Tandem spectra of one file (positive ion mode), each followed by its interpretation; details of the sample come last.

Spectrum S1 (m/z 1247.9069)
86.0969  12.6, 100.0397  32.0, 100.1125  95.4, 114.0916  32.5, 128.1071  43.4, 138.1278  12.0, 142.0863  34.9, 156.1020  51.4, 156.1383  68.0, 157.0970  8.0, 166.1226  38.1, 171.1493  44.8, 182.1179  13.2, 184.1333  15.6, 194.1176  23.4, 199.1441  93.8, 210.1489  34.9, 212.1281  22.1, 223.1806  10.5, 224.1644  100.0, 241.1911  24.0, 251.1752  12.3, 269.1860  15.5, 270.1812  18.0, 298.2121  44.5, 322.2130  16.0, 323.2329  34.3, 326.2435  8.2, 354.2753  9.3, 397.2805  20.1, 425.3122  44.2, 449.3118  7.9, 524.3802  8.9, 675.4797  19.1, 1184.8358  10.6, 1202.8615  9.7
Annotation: C64H119N12O12+; most likely C64H115N11O12 as [M+NH4]+. No structure assigned. Likely class: Peptidomimetics. Estimated probability 0.98. Eluted at 11.0 min.
Fragment ions: 354.2753: C19H36N3O3+; 326.2435: C17H32N3O3+; 323.2329: C18H31N2O3+; 322.2130: C17H28N3O3+; 298.2121: C15H28N3O3+; 270.1812: C13H24N3O3+; 269.1860: C14H25N2O3+; 251.1752: C14H23N2O2+; 241.1911: C13H25N2O2+; 224.1644: C13H22NO2+; 223.1806: C13H23N2O+; 212.1281: C11H18NO3+; 210.1489: C12H20NO2+; 199.1441: C10H19N2O2+; 194.1176: C11H16NO2+; 184.1333: C10H18NO2+; 182.1179: C10H16NO2+; 171.1493: C9H19N2O+; 166.1226: C10H16NO+; 157.0970: C7H13N2O2+; 156.1383: C9H18NO+; 156.1020: C8H14NO2+; 142.0863: C7H12NO2+; 138.1278: C9H16N+; 128.1071: C7H14NO+; 114.0916: C6H12NO+; 100.1125: C6H14N+; 100.0397: C4H6NO2+; 86.0969: C5H12N+
Chance of each structure for C64H115N11O12 [M+NH4]+: CC=CCC(C)C(O)C1C(=O)NC(CC)C(=O)N(C)CC(=O)N(C)C(CC(C)C)C(=O)NC(C(C)C)C(=O)N(C)C(CC(C)C)C(=O)NC(C(C)C)C(=O)NC(C)C(=O)N(C)C(CC(C)C)C(=O)N(C)C(CC(C)C)C(=O)N(C)C(C(C)C)C(=O)N1C: 19%; CC=CCC(C)C(O)C1C(=O)NC(CCC)C(=O)N(C)CC(=O)N(C)C(CC(C)C)C(=O)NC(CC(C)C)C(=O)N(C)C(CC(C)C)C(=O)NC(C)C(=O)NC(C)C(=O)N(C)C(CC(C)C)C(=O)N(C)C(CC(C)C)C(=O)N(C)C(C(C)C)C(=O)N1C: 3%; not listed: 78%

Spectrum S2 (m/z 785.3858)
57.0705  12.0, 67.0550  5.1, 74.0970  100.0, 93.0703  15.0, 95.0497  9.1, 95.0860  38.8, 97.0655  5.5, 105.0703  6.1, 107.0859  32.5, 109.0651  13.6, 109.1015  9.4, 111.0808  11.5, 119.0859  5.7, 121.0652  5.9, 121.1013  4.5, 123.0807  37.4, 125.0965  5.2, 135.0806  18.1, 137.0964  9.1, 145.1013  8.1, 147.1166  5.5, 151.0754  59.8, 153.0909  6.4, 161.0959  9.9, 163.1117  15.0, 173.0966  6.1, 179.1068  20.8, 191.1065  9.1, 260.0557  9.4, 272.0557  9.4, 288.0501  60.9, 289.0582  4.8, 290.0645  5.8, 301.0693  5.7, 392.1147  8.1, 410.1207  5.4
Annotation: Best ion formula, uncertain: C41H57N2O13+. Estimated probability 0.71. Eluted at 11.1 min.
Fragment ions: 288.0501: C14H10NO6+; 272.0557: C14H10NO5+; 260.0557: C13H10NO5+; 191.1065: C12H15O2+; 179.1068: C11H15O2+; 173.0966: C12H13O+; 163.1117: C11H15O+; 161.0959: C11H13O+; 153.0909: C9H13O2+; 151.0754: C9H11O2+; 147.1166: C11H15+; 145.1013: C11H13+; 137.0964: C9H13O+; 135.0806: C9H11O+; 125.0965: C8H13O+; 123.0807: C8H11O+; 121.1013: C9H13+; 121.0652: C8H9O+; 119.0859: C9H11+; 111.0808: C7H11O+; 109.1015: C8H13+; 109.0651: C7H9O+; 107.0859: C8H11+; 105.0703: C8H9+; 97.0655: C6H9O+; 95.0860: C7H11+; 95.0497: C6H7O+; 93.0703: C7H9+; 74.0970: C4H12N+; 67.0550: C5H7+; 57.0705: C4H9+

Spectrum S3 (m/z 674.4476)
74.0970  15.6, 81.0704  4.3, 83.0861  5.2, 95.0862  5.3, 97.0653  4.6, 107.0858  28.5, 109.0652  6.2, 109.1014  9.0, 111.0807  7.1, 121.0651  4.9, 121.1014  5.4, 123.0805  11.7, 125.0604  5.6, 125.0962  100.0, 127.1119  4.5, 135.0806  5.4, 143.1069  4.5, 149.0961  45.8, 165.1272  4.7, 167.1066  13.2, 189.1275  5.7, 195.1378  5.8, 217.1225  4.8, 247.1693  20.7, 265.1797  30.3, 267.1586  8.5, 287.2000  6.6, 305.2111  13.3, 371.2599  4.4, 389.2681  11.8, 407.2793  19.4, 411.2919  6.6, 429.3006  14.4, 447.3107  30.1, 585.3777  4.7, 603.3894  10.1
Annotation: [M+NH4]+ of C35H60O11; a weak lead is Monensin B, COC(C(C)C(=O)O)C(C)C1OC2(CCC(C)(C3CCC(C)(C4OC(C5OC(O)(CO)C(C)CC5C)CC4C)O3)O2)CC(O)C1C or something close to it. Likely class: Fatty Acyls. Estimated probability 0.52. Eluted at 11.1 min.
Fragment ions: 603.3894: C35H55O8+ loss of H9NO3; 585.3777: C35H53O7+ loss of H11NO4; 407.2793: C24H39O5+; 305.2111: C19H29O3+; 287.2000: C19H27O2+; 267.1586: C15H23O4+; 265.1797: C16H25O3+; 247.1693: C16H23O2+; 217.1225: C14H17O2+; 195.1378: C12H19O2+; 189.1275: C13H17O+; 167.1066: C10H15O2+; 165.1272: C11H17O+; 149.0961: C10H13O+; 143.1069: C8H15O2+; 135.0806: C9H11O+; 127.1119: C8H15O+; 125.0962: C8H13O+; 125.0604: C7H9O2+; 123.0805: C8H11O+; 121.1014: C9H13+; 121.0651: C8H9O+; 111.0807: C7H11O+; 109.1014: C8H13+; 109.0652: C7H9O+; 107.0858: C8H11+; 97.0653: C6H9O+; 95.0862: C7H11+; 83.0861: C6H11+; 81.0704: C6H9+
Chance of each structure for C35H60O11 [M+NH4]+: Monensin B, COC(C(C)C(=O)O)C(C)C1OC2(CCC(C)(C3CCC(C)(C4OC(C5OC(O)(CO)C(C)CC5C)CC4C)O3)O2)CC(O)C1C: 42%; CCC1(C2OC(C3OC(O)(CO)C(C)CC3C)CC2C)CCC(C2(C)CCC3(CC(O)C(C)C(C(C)C(O)C(C)C(=O)O)O3)O2)O1: 5%; not listed: 53%

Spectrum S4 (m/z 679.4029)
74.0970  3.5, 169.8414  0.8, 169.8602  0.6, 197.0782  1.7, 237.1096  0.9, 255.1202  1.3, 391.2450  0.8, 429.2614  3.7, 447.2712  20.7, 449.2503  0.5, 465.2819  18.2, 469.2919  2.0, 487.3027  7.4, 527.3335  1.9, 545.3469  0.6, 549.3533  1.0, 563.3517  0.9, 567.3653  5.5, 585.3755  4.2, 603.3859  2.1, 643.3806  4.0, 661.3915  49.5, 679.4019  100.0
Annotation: [M+Na]+ of C35H60O11; a weak lead is Monensin B, COC(C(C)C(=O)O)C(C)C1OC2(CCC(C)(C3CCC(C)(C4OC(C5OC(O)(CO)C(C)CC5C)CC4C)O3)O2)CC(O)C1C or something close to it. Likely class: Fatty Acyls. Estimated probability 0.52. Eluted at 11.1 min.
Fragment ions: 679.4019: precursor; 661.3915: C35H58NaO10+ loss of H2O; 603.3859: C33H56NaO8+ loss of C2H4O3; 585.3755: C33H54NaO7+ loss of C2H6O4; 487.3027: C27H44NaO6+; 469.2919: C27H42NaO5+; 465.2819: C24H42NaO7+; 447.2712: C24H40NaO6+; 429.2614: C24H38NaO5+
Chance of each structure for C35H60O11 [M+Na]+: Monensin B, COC(C(C)C(=O)O)C(C)C1OC2(CCC(C)(C3CCC(C)(C4OC(C5OC(O)(CO)C(C)CC5C)CC4C)O3)O2)CC(O)C1C: 43%; not listed: 57%

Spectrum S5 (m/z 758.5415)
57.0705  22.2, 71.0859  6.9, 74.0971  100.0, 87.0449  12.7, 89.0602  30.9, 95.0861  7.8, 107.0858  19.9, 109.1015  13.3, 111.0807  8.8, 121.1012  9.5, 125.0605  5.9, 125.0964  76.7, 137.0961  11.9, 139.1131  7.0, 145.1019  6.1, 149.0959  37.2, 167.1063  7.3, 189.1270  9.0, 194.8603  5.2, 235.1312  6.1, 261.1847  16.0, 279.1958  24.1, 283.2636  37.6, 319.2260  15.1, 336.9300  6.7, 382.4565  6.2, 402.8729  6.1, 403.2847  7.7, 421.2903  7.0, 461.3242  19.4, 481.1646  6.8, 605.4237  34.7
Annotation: Best ion formula, uncertain: C41H76NO11+. A better scan would help confirm this. Estimated probability 0.88. Eluted at 11.0 min.
Fragment ions: 403.2847: C25H39O4+; 283.2636: C18H35O2+; 279.1958: C17H27O3+; 261.1847: C17H25O2+; 189.1270: C13H17O+; 167.1063: C10H15O2+; 149.0959: C10H13O+; 145.1019: C11H13+; 137.0961: C9H13O+; 125.0964: C8H13O+; 125.0605: C7H9O2+; 121.1012: C9H13+; 111.0807: C7H11O+; 109.1015: C8H13+; 107.0858: C8H11+; 95.0861: C7H11+; 87.0449: C4H7O2+; 71.0859: C5H11+; 57.0705: C4H9+

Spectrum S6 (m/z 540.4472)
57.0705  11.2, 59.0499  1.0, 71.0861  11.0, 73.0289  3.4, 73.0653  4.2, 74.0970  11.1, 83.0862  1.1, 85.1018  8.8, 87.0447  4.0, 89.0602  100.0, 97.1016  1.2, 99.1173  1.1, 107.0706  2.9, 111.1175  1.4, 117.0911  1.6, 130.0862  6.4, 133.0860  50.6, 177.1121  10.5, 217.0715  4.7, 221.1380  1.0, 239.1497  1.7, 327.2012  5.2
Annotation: [M+NH4]+ of C28H58O8; a weak lead is CCCCCCCCCCCCCCOCCOCCOCCOCCOCCOCCOCCO or something close to it. Likely class: Organooxygen compounds. Estimated probability 0.58. Eluted at 10.9 min.
Fragment ions: 327.2012: C14H31O8+; 85.1018: C6H13+; 73.0653: C4H9O+; 71.0861: C5H11+; 57.0705: C4H9+
Chance of each structure for C28H58O8 [M+NH4]+: CCCCCCCCCCCCCCOCCOCCOCCOCCOCCOCCOCCO: 58%; not listed: 42%

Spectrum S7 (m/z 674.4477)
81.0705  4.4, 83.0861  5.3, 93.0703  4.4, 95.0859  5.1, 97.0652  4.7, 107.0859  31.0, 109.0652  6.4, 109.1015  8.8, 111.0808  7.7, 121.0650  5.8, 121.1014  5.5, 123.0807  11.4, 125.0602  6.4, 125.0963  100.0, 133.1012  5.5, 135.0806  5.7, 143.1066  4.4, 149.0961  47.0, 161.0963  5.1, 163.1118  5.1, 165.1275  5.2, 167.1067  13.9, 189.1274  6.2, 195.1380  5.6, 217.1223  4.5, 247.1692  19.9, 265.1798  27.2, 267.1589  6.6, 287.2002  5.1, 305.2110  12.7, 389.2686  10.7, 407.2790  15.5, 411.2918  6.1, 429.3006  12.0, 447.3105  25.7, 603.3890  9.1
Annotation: [M+NH4]+ of C35H60O11; a weak lead is Monensin B, COC(C(C)C(=O)O)C(C)C1OC2(CCC(C)(C3CCC(C)(C4OC(C5OC(O)(CO)C(C)CC5C)CC4C)O3)O2)CC(O)C1C or something close to it. Likely class: Fatty Acyls. Estimated probability 0.52. Eluted at 11.0 min.
Fragment ions: 603.3890: C35H55O8+ loss of H9NO3; 407.2790: C24H39O5+; 305.2110: C19H29O3+; 287.2002: C19H27O2+; 267.1589: C15H23O4+; 265.1798: C16H25O3+; 247.1692: C16H23O2+; 217.1223: C14H17O2+; 195.1380: C12H19O2+; 189.1274: C13H17O+; 167.1067: C10H15O2+; 165.1275: C11H17O+; 163.1118: C11H15O+; 161.0963: C11H13O+; 149.0961: C10H13O+; 143.1066: C8H15O2+; 135.0806: C9H11O+; 133.1012: C10H13+; 125.0963: C8H13O+; 125.0602: C7H9O2+; 123.0807: C8H11O+; 121.1014: C9H13+; 121.0650: C8H9O+; 111.0808: C7H11O+; 109.1015: C8H13+; 109.0652: C7H9O+; 107.0859: C8H11+; 97.0652: C6H9O+; 95.0859: C7H11+; 93.0703: C7H9+; 83.0861: C6H11+; 81.0705: C6H9+
Chance of each structure for C35H60O11 [M+NH4]+: Monensin B, COC(C(C)C(=O)O)C(C)C1OC2(CCC(C)(C3CCC(C)(C4OC(C5OC(O)(CO)C(C)CC5C)CC4C)O3)O2)CC(O)C1C: 42%; CCC1(C2OC(C3OC(O)(CO)C(C)CC3C)CC2C)CCC(C2(C)CCC3(CC(O)C(C)C(C(C)C(O)C(C)C(=O)O)O3)O2)O1: 5%; not listed: 53%

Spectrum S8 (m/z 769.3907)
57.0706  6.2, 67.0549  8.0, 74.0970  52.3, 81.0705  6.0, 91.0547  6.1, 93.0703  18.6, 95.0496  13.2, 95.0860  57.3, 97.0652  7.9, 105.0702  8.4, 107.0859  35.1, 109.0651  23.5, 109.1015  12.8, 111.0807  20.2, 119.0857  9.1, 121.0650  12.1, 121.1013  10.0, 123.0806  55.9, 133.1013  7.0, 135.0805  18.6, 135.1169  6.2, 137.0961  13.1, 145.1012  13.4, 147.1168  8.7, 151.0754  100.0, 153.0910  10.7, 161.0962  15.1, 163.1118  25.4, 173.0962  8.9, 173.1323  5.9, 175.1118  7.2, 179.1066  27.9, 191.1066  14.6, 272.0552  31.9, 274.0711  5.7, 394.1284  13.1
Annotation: [M+H]+ of C41H56N2O12; a weak lead is CCCNCc1c2c(O)c3c(O)c(C)c4c(c3c1O)C(=O)C(C)(OC=CC(OC)C(C)C(OC(C)=O)C(C)C(O)C(C)C(O)C(C)C=CC=C(C)C(=O)N2)O4 or something close to it. Estimated probability 0.52. Eluted at 10.9 min.
Fragment ions: 394.1284: C22H20NO6+; 274.0711: C14H12NO5+; 272.0552: C14H10NO5+; 191.1066: C12H15O2+; 179.1066: C11H15O2+; 175.1118: C12H15O+; 173.1323: C13H17+; 173.0962: C12H13O+; 163.1118: C11H15O+; 161.0962: C11H13O+; 153.0910: C9H13O2+; 151.0754: C9H11O2+; 147.1168: C11H15+; 145.1012: C11H13+; 137.0961: C9H13O+; 135.1169: C10H15+; 135.0805: C9H11O+; 133.1013: C10H13+; 123.0806: C8H11O+; 121.1013: C9H13+; 121.0650: C8H9O+; 119.0857: C9H11+; 111.0807: C7H11O+; 109.1015: C8H13+; 109.0651: C7H9O+; 107.0859: C8H11+; 105.0702: C8H9+; 97.0652: C6H9O+; 95.0860: C7H11+; 95.0496: C6H7O+; 93.0703: C7H9+; 91.0547: C7H7+; 81.0705: C6H9+; 74.0970: C4H12N+; 67.0549: C5H7+; 57.0706: C4H9+
Chance of each structure for C41H56N2O12 [M+H]+: CCN(CC)C(=O)COc1cc2c(O)c3c(O)c(C)c4c(c13)C(=O)C(C)(OC=CC(OC)C(C)C(O)C(C)C(O)C(C)C(O)C(C)C=CC=C(C)C(=O)N2)O4: 29%; CCCNCc1c2c(O)c3c(O)c(C)c4c(c3c1O)C(=O)C(C)(OC=CC(OC)C(C)C(OC(C)=O)C(C)C(O)C(C)C(O)C(C)C=CC=C(C)C(=O)N2)O4: 7%; not listed: 64%

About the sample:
Instrument: Q Exactive HF
Preparation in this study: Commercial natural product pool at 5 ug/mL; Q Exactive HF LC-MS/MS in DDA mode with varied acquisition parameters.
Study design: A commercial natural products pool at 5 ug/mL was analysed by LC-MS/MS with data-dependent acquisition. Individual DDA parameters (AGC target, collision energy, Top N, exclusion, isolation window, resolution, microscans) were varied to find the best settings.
Material: commercial natural products pool
Method: DDA, AGC target 1E6
Dose: 5 ug/mL
Data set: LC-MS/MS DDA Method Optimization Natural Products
